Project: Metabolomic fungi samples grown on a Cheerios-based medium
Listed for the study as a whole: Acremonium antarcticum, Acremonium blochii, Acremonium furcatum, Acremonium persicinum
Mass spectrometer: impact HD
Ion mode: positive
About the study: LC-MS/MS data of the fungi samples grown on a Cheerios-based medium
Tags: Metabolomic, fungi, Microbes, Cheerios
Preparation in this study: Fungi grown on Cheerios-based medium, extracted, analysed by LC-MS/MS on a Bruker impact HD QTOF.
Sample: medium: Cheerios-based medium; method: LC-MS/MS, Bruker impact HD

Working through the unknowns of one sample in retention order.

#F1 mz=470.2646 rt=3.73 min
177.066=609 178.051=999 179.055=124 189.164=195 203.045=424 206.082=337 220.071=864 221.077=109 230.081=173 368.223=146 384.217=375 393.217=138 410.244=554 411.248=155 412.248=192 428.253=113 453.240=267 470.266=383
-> Ion formula probably C26H36N3O5+. Confidence 0.74.
Annotated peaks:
  177.066 C9H9N2O2+
  178.051 C9H8NO3+
  189.164 C14H21+
  203.045 C10H7N2O3+
  206.082 C11H12NO3+
  220.071 C10H10N3O3+
  230.081 C13H12NO3+
  368.223 C23H30NO3+
  384.217 C23H30NO4+ (loss of C3H6N2O)
  393.217 C24H29N2O3+ (loss of C2H7NO2)
  410.244 C24H32N3O3+ (loss of C2H4O2)
  412.248 C25H34NO4+ (loss of CH2N2O)
  428.253 C24H34N3O4+ (loss of C2H2O)
  453.240 C26H33N2O5+ (loss of NH3)
  470.266 C26H36N3O5+ precursor

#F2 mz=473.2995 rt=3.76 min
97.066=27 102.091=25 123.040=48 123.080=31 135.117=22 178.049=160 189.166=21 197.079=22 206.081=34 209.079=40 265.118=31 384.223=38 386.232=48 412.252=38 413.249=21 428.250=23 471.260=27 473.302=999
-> Fragments with one fitting formula: 135.117 C10H15+. No confident formula. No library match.

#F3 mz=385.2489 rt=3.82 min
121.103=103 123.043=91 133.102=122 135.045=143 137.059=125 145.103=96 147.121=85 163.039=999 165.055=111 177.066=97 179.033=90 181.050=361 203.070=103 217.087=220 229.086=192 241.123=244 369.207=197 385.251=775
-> Fragments with one fitting formula: 133.102 C10H13+. No confident formula. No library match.

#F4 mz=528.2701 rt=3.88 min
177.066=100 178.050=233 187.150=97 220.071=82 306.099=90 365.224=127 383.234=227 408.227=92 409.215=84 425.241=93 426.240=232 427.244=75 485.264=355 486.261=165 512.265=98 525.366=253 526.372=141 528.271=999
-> Mass differences fit C2H2O to 486.261, HNCO to 485.264. No confident formula. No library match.

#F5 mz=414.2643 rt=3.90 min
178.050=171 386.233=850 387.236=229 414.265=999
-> Ion formula probably C25H36NO4+. Confidence 0.68.
Annotated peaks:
  178.050 C9H8NO3+
  386.233 C23H32NO4+ (loss of C2H4)
  414.265 C25H36NO4+ precursor

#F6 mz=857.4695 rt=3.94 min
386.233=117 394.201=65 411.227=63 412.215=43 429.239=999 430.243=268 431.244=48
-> Ion C48H65N4O10+, likely [2M+H]+ of C24H32N2O5; structure open. This ion alone may not settle the call. Confidence 0.79.
Annotated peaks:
  386.233 C23H32NO4+
  394.201 C24H28NO4+
  411.227 C24H31N2O4+
  412.215 C17H34NO10+

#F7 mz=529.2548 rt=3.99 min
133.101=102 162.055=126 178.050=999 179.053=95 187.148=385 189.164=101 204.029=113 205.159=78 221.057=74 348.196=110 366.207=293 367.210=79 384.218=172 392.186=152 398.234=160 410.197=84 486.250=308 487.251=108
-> Mass differences fit HNCO to 486.250. Fragments with one fitting formula: 133.101 C10H13+. Formula candidates: C28H37N2O8+ (score 0.40, explains 97%). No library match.

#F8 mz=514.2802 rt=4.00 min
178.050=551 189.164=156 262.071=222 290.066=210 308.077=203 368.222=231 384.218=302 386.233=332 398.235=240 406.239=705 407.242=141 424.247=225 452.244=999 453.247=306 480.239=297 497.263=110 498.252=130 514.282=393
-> Ion formula probably C29H40NO7+. Confidence 0.58.
Annotated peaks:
  178.050 C9H8NO3+
  189.164 C14H21+
  262.071 C13H12NO5+
  290.066 C14H12NO6+
  308.077 C14H14NO7+
  368.222 C23H30NO3+
  384.218 C23H30NO4+
  386.233 C23H32NO4+
  398.235 C24H32NO4+
  406.239 C26H32NO3+
  424.247 C26H34NO4+ (loss of C3H6O3)
  452.244 C27H34NO5+ (loss of C2H6O2)
  480.239 C28H34NO6+ (loss of CH6O)
  514.282 C29H40NO7+ precursor

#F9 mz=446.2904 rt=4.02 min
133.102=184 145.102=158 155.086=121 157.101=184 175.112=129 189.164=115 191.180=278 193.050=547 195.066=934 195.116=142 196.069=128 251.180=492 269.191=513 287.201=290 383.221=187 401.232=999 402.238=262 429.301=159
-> Mass differences fit C2H7N to 401.232. Formula candidates: C26H40NO5+ (score 0.70, explains 93%). Assuming C26H40NO5+: assigned ions: 401.232 C24H33O5+, 383.221 C24H31O4+, 287.201 C19H27O2+, 269.191 C19H25O+, 251.180 C19H23+, 195.116 C15H15+, 195.066 C10H11O4+, 193.050 C10H9O4+, 191.180 C14H23+, 189.164 C14H21+, 175.112 C12H15O+, 157.101 C12H13+, 155.086 C12H11+, 145.102 C11H13+, 133.102 C10H13+. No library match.

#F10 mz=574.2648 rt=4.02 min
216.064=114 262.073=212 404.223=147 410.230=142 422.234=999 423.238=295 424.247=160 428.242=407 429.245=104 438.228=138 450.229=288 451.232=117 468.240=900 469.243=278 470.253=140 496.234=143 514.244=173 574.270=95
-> [M+H]+ of C30H39NO10; a weak lead is CC(=O)OC1C(O)CC2(C)C(CCC(C)C23Cc2c(O)cc4c(c2O3)CN(C(CCC(=O)O)C(=O)O)C4=O)C1(C)C or something close to it. Likely class: Carboxylic acids and derivatives. Confidence 0.51.
Chance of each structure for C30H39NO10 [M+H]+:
  CC(=O)OC1C(O)CC2(C)C(CCC(C)C23Cc2c(O)cc4c(c2O3)CN(C(CCC(=O)O)C(=O)O)C4=O)C1(C)C, p=12%
  CC(=O)OC1CC2(C)C(CCC(C)C23Cc2c(O)cc4c(c2O3)CN(C(CCC(=O)O)C(=O)O)C4=O)C(C)(C)C1O, p=12%
  none of these, p=76%
Annotated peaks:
  216.064 C12H10NO3+
  404.223 C26H30NO3+
  410.230 C25H32NO4+
  424.247 C26H34NO4+
  428.242 C25H34NO5+
  438.228 C26H32NO5+
  468.240 C27H34NO6+
  470.253 C27H36NO6+
  496.234 C28H34NO7+ (loss of C2H6O3)
  514.244 C28H36NO8+ (loss of C2H4O2)
  574.270 C30H40NO10+ precursor

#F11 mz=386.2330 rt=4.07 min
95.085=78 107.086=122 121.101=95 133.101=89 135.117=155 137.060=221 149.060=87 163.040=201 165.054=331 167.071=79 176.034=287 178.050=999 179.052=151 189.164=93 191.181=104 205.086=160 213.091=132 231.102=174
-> Ion formula probably C23H32NO4+. Confidence 0.52.
Annotated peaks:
  95.085 C7H11+
  107.086 C8H11+
  121.101 C9H13+
  133.101 C10H13+
  135.117 C10H15+
  137.060 C8H9O2+
  149.060 C9H9O2+
  163.040 C9H7O3+
  165.054 C9H9O3+
  167.071 C9H11O3+
  176.034 C9H6NO3+
  178.050 C9H8NO3+
  189.164 C14H21+
  205.086 C12H13O3+
  213.091 C14H13O2+
  231.102 C14H15O3+

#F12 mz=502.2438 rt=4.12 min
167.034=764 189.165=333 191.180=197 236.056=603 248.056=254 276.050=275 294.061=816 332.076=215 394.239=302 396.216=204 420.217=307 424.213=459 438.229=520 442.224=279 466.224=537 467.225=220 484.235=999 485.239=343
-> Ion formula probably C27H36NO8+. Confidence 0.84.
Annotated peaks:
  167.034 C8H7O4+
  189.165 C14H21+
  191.180 C14H23+
  236.056 C11H10NO5+
  248.056 C12H10NO5+
  276.050 C13H10NO6+
  294.061 C13H12NO7+
  332.076 C16H14NO7+
  394.239 C25H32NO3+
  396.216 C24H30NO4+
  420.217 C26H30NO4+ (loss of CH6O4)
  424.213 C25H30NO5+ (loss of C2H6O3)
  438.229 C26H32NO5+ (loss of CH2O2 + H2O)
  442.224 C25H32NO6+ (loss of C2H4O2)
  466.224 C27H32NO6+ (loss of 2 H2O)
  484.235 C27H34NO7+ (loss of H2O)

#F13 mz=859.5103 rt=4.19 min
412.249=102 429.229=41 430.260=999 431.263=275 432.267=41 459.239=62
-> Ion C50H71N2O10+, likely [2M+H]+ of C25H35NO5; structure open. This ion alone may not settle the call. Confidence 0.86.
Annotated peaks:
  412.249 C25H34NO4+
  430.260 C25H36NO5+

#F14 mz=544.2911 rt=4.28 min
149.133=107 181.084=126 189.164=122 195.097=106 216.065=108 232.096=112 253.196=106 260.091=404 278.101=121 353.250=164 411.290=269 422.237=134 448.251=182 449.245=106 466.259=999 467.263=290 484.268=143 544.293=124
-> Ion formula probably C30H42NO8+. Confidence 0.89.
Annotated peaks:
  149.133 C11H17+
  181.084 C10H13O3+
  189.164 C14H21+
  216.065 C12H10NO3+
  232.096 C13H14NO3+
  253.196 C19H25+
  260.091 C14H14NO4+
  278.101 C14H16NO5+
  411.290 C27H39O3+
  466.259 C28H36NO5+ (loss of C2H6O3)
  484.268 C28H38NO6+ (loss of C2H4O2)
  544.293 C30H42NO8+ precursor

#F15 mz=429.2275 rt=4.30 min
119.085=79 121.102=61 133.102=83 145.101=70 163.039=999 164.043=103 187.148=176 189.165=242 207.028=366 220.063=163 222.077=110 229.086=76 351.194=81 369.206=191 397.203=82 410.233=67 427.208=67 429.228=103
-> Ion C25H33O6+, likely [M+H]+ of C25H32O6; structure open. Confidence 0.84.
Chance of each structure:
  Stachybomycin D, CC(=O)OC1C(O)CC2(C)C(CCC(C)C23Cc2c(O)cc(CO)c(C=O)c2O3)C1(C)C as [M+H-H2O]+, p=6%
  CC(=O)OC1C(O)CC2(C)C(CCC(C)C23Cc2c(cc4c(c2O)C(O)OC4)O3)C1(C)C as [M+H-H2O]+, p=5%
  CC(=O)OC1C(O)CC2(C)C(CCC(C)C23Cc2ccc4c(c2O3)COC4=O)C1(C)C as [M+H]+ (in silico), p=5%
  Myrothecisin B, CC(=O)OC1C(O)CC2(C)C(CCC(C)C23Cc2c(cc(CO)c(C=O)c2O)O3)C1(C)C as [M+H-H2O]+, p=4%
  none of these, p=80%
Annotated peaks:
  119.085 C9H11+
  121.102 C9H13+
  145.101 C11H13+
  163.039 C9H7O3+
  187.148 C14H19+
  207.028 C10H7O5+
  229.086 C14H13O3+
  351.194 C23H27O3+ (loss of C2H6O3)
  369.206 C23H29O4+ (loss of C2H4O2)
  397.203 C24H29O5+ (loss of CH4O)
  429.228 C25H33O6+ precursor

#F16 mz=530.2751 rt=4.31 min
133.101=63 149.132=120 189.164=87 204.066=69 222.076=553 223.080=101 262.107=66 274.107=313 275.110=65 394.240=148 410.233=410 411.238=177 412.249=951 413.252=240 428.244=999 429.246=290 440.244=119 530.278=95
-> Ion formula probably C29H40NO8+. Confidence 0.83.
Annotated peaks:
  133.101 C10H13+
  149.132 C11H17+
  189.164 C14H21+
  204.066 C11H10NO3+
  222.076 C11H12NO4+
  262.107 C14H16NO4+
  274.107 C15H16NO4+
  410.233 C25H32NO4+
  412.249 C25H34NO4+
  428.244 C25H34NO5+
  440.244 C26H34NO5+ (loss of C3H6O3)
  530.278 C29H40NO8+ precursor

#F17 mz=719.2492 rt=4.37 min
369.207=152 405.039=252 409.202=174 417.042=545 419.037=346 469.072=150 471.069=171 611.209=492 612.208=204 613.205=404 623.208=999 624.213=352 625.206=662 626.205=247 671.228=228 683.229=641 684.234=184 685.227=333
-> Mass differences fit 2 H2O to 683.229. No confident formula. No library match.

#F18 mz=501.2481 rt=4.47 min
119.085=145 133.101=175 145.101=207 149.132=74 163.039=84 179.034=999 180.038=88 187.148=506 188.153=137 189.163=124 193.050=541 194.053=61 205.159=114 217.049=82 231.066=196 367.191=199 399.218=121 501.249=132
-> Ion C28H37O8+, likely [M+H]+ of C28H36O8; structure open. Confidence 0.78.
Annotated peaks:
  119.085 C9H11+
  133.101 C10H13+
  145.101 C11H13+
  149.132 C11H17+
  163.039 C9H7O3+
  179.034 C9H7O4+
  187.148 C14H19+
  189.163 C14H21+
  193.050 C10H9O4+
  205.159 C14H21O+
  217.049 C12H9O4+
  231.066 C13H11O4+
  367.191 C23H27O4+
  399.218 C24H31O5+
  501.249 C28H37O8+ precursor

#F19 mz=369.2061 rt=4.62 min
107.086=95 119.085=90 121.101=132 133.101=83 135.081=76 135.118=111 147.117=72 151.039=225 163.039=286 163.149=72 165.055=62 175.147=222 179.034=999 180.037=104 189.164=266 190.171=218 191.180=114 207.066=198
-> [M+H-H2O]+ of C23H30O5; probably Stachybotrane A, CC1CCC2C(C)(C)C(O)CCC2(C)C12Cc1c(O)cc3c(c1O2)COC3=O or a near isomer. Confidence 0.75.
Chance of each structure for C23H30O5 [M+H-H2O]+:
  Stachybotrane A, CC1CCC2C(C)(C)C(O)CCC2(C)C12Cc1c(O)cc3c(c1O2)COC3=O, p=37%
  Stachartin B, CC1CCC2C(C)(C)C(O)CCC2(C)C12Cc1c(O)cc3c(c1O2)C(=O)OC3, p=7%
  Stachybotrydial, CC1CCC2C(C)(C)C(O)CCC2(C)C12Cc1c(O)cc(C=O)c(C=O)c1O2, p=6%
  none of these, p=50%
Annotated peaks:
  107.086 C8H11+
  119.085 C9H11+
  121.101 C9H13+
  133.101 C10H13+
  135.081 C9H11O+
  135.118 C10H15+
  147.117 C11H15+
  151.039 C8H7O3+
  163.039 C9H7O3+
  163.149 C12H19+
  165.055 C9H9O3+
  175.147 C13H19+
  179.034 C9H7O4+
  189.164 C14H21+
  191.180 C14H23+
  207.066 C11H11O4+

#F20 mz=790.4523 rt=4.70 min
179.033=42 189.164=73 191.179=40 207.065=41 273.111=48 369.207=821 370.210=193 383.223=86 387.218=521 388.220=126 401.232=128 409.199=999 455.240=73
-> Ion C46H64NO10+, likely [2M+NH4]+ of C23H30O5; structure open. This ion alone may not settle the call. Confidence 0.88.
Annotated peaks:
  179.033 C9H7O4+
  189.164 C14H21+
  191.179 C14H23+
  207.065 C11H11O4+
  273.111 C16H17O4+
  369.207 C23H29O4+
  383.223 C24H31O4+
  387.218 C23H31O5+
  401.232 C24H33O5+
  409.199 C25H29O5+
  455.240 C27H35O6+

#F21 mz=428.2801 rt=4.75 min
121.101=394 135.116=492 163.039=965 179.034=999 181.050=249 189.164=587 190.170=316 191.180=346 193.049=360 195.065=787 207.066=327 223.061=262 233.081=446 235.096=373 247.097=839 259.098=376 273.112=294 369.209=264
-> Ion formula probably C26H38NO4+. Confidence 0.58.
Annotated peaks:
  121.101 C9H13+
  135.116 C10H15+
  163.039 C9H7O3+
  179.034 C9H7O4+
  181.050 C9H9O4+
  189.164 C14H21+
  191.180 C14H23+
  193.049 C10H9O4+
  195.065 C10H11O4+
  207.066 C11H11O4+
  233.081 C13H13O4+
  235.096 C13H15O4+
  247.097 C14H15O4+
  259.098 C15H15O4+
  273.112 C16H17O4+

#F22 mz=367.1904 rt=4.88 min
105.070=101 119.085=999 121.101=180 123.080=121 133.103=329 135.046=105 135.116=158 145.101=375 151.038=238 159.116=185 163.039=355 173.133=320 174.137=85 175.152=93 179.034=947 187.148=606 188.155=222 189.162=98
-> Ion formula probably C23H27O4+. Confidence 0.60.
Chance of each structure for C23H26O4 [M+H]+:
  CC1=CCC2C(C)(C)C(=O)CC2(C)C1COc1ccc2ccc(=O)oc2c1, p=20%
  CC1=CCC2C(CCC(=O)C2(C)C)C1COc1ccc2ccc(=O)oc2c1, p=6%
  C=C1CCC2C(C)C(=O)CCC2(C)C1COc1ccc2ccc(=O)oc2c1, p=5%
  none of these, p=69%
Annotated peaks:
  105.070 C8H9+
  119.085 C9H11+
  121.101 C9H13+
  123.080 C8H11O+
  135.116 C10H15+
  145.101 C11H13+
  151.038 C8H7O3+
  159.116 C12H15+
  163.039 C9H7O3+
  173.133 C13H17+
  179.034 C9H7O4+
  187.148 C14H19+
  189.162 C14H21+

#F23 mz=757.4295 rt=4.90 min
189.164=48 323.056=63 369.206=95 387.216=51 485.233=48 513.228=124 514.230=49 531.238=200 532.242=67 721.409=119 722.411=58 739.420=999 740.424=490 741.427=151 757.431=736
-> Ion formula probably C46H61O9+. This scan alone may not settle the call. Confidence 0.52.
Annotated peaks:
  189.164 C14H21+
  323.056 C18H11O6+
  369.206 C23H29O4+
  387.216 C23H31O5+
  485.233 C31H33O5+
  513.228 C32H33O6+
  531.238 C32H35O7+
  721.409 C46H57O7+ (loss of 2 H2O)
  739.420 C46H59O8+ (loss of H2O)
  757.431 C46H61O9+ precursor

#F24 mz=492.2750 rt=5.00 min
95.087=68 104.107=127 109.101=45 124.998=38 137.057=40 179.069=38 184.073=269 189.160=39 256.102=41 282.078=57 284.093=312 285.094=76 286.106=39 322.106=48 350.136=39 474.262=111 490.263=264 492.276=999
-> Mass differences fit H2O to 474.262. Fragments with one fitting formula: 109.101 C8H13+, 104.107 C5H14NO+. No confident formula. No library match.

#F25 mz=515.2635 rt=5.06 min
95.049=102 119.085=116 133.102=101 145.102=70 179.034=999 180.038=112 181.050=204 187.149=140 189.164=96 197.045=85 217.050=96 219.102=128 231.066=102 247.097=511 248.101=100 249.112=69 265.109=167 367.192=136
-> Ion formula probably C29H39O8+. Confidence 0.76.
Annotated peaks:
  95.049 C6H7O+
  119.085 C9H11+
  133.102 C10H13+
  145.102 C11H13+
  179.034 C9H7O4+
  181.050 C9H9O4+
  187.149 C14H19+
  189.164 C14H21+
  197.045 C9H9O5+
  217.050 C12H9O4+
  219.102 C13H15O3+
  231.066 C13H11O4+
  247.097 C14H15O4+
  249.112 C14H17O4+
  367.192 C23H27O4+
